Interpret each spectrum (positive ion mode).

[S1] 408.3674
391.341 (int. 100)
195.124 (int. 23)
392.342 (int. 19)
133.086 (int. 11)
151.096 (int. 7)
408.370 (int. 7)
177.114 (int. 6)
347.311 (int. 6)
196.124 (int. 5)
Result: [M+NH4]+ of C22H46O5; a weak lead is 2-[2-[2-(2-tetradecoxyethoxy)ethoxy]ethoxy]ethanol, CCCCCCCCCCCCCCOCCOCCOCCOCCO or something close to it. Class: Organooxygen compounds. Confidence 0.61. Retention time: 446 s.
Ranked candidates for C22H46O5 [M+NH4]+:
2-[2-[2-(2-tetradecoxyethoxy)ethoxy]ethoxy]ethanol, CCCCCCCCCCCCCCOCCOCCOCCOCCO: 61%
something else: 39%

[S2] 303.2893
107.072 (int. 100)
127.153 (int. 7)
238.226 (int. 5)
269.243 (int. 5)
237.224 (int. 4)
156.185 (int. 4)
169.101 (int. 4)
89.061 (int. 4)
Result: Composition C18H39O3+; not identified further. A better scan would help confirm this. Some main peaks are unassigned, so the spectrum may be mixed. Retention time: 447 s.

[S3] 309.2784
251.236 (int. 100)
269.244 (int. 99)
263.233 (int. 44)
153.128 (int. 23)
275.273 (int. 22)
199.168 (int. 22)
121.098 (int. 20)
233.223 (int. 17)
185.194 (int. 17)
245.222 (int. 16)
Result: Composition C20H37O2+; not identified further. Some main peaks are unassigned, so the spectrum may be mixed. Retention time: 448 s.

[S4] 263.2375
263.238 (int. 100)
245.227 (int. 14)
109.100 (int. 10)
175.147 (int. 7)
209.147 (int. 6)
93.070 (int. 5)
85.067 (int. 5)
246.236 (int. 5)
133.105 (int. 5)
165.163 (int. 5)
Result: Tentative composition C18H31O+. Retention time: 449 s.

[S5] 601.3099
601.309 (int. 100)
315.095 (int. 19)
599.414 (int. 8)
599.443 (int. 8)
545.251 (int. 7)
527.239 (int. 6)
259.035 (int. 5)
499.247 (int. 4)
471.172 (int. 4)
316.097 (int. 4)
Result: Ion C28H51NaO10P+, likely [M+Na]+ of C28H51O10P; structure open. A better scan would help confirm this. Confidence 0.79. Retention time: 451 s.

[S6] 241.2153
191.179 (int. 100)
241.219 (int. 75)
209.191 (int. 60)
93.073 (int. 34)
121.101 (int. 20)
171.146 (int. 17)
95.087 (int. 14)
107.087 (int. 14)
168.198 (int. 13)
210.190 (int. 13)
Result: No annotation. Retention time: 454 s.

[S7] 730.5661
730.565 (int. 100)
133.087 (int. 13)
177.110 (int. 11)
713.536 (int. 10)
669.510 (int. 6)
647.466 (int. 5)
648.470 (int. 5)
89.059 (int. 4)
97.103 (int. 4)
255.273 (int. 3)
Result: Tentative composition C37H80NO12+. Retention time: 454 s.

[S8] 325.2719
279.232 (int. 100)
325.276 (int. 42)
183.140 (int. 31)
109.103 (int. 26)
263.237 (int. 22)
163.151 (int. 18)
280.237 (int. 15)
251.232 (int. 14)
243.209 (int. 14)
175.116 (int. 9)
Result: Tentative composition C20H37O3+. Confidence 0.69. Retention time: 455 s.

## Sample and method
Source: Homo sapiens
MS platform: maXis
Study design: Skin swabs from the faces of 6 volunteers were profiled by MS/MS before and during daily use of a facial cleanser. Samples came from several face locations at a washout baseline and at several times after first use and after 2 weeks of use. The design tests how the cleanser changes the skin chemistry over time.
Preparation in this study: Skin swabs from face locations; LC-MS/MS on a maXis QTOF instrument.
Material: facial skin swab
Treatment: Colgate facial cleanser
Time: day 1, 4 hours after first use
Study: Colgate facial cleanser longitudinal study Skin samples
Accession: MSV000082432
